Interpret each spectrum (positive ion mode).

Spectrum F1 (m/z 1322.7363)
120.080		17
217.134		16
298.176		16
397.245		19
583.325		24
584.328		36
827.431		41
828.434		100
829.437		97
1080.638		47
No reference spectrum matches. Formula: undetermined. Fragments with one fitting formula: 120.080 C8H10N+. Often a marker: 120.080 (phenylalanine immonium); isomers are possible. RT 7.1 min.

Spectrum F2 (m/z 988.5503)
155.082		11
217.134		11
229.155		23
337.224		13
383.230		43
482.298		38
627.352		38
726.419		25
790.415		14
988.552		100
Likely formula C51H73N9O11 ([M+H]+, ion C51H74N9O11+). A better scan would help confirm this. RT 7.1 min.
Fragment ions: 988.552 precursor; 627.352 C36H51O9+; 383.230 C19H27N8O+; 337.224 C19H31NO4+•; 229.155 C11H21N2O3+; 217.134 C13H17N2O+; 155.082 C7H11N2O2+

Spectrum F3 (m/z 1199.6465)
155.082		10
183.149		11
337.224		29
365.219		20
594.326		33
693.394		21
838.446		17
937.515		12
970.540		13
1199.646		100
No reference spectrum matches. Formula: undetermined. Fragments with one fitting formula: 155.082 C7H11N2O2+. RT 7.1 min.

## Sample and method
Acquired on: Orbitrap Fusion Lumos
Preparation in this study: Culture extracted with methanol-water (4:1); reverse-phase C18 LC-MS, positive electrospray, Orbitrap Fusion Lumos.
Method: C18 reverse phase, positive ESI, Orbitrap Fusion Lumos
Run type: pooled QC
Project: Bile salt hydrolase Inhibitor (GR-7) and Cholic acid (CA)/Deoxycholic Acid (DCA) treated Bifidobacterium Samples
